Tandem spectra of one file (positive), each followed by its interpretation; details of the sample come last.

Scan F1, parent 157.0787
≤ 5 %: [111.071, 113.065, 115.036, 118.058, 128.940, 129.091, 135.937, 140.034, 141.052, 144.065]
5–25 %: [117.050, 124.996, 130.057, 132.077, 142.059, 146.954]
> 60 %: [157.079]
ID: No confident match or formula. Retention 53 s.

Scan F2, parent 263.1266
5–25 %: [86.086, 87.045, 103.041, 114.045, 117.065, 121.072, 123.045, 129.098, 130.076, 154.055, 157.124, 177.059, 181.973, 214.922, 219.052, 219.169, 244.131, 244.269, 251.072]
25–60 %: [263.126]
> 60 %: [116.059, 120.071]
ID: Low-mass fragments fit 123.045 C7H7O2+, 87.045 C4H7O2+. Retention 121 s.

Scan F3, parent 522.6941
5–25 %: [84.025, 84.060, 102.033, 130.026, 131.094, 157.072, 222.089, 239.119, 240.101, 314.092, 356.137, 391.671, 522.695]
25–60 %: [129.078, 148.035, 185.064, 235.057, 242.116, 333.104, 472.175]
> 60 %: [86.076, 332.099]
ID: Low-mass fragments fit 102.033 C7H4N+. Retention 129 s.

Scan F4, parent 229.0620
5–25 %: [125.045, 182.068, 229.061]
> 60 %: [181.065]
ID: Ion formula probably C15H10NaO+. Estimated probability 0.51. Retention 131 s.
Peaks:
- 181.065 = C13H9O+
- 229.061 = precursor
Chance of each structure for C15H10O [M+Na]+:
- 9-Ethynyl-9-fluorenol, C#CC1(O)c2ccccc2-c2ccccc21 0.10
- not listed 0.90

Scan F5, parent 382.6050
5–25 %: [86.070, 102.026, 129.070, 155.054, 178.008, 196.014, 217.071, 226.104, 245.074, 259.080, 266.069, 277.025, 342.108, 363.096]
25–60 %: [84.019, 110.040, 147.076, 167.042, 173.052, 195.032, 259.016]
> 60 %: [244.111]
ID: Low-mass fragments fit 129.070 C10H9+, 86.070 C3H8N3+. Retention 135 s.

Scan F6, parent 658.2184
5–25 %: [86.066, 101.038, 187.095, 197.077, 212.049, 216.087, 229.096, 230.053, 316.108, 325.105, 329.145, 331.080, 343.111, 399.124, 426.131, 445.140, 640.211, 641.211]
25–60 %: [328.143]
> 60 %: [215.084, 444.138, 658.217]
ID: Candidate ion formulas, none certain: C38H32N3O8+ (score 0.13, explains 95%). Low-mass fragments fit 101.038 C8H5+. Retention 138 s.

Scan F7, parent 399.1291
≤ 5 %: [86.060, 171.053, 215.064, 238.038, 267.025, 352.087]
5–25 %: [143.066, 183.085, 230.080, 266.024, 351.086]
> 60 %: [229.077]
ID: Candidate ion formulas, none certain: C19H19N4O6+ (score 0.11, explains 86%). Retention 145 s.

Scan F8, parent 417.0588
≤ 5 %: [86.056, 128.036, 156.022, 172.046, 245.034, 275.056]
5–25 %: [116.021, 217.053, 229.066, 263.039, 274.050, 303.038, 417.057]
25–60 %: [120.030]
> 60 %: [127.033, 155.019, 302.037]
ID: Candidate ion formulas, none certain: C15H17N2O10S+ (score 0.34, explains 92%). Retention 149 s.

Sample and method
Source given for the study: Homo sapiens
Mass spectrometer: maXis
Method: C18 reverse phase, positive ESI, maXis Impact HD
Extract: SPE, 100% methanol elution
Setting: aerobic
Material: culture supernatant
Medium: tryptic soy broth
Strain: Enterococcus faecalis TX2137
Title: HMP cultures full set
Keywords: bacteria, cultures, gut
Repository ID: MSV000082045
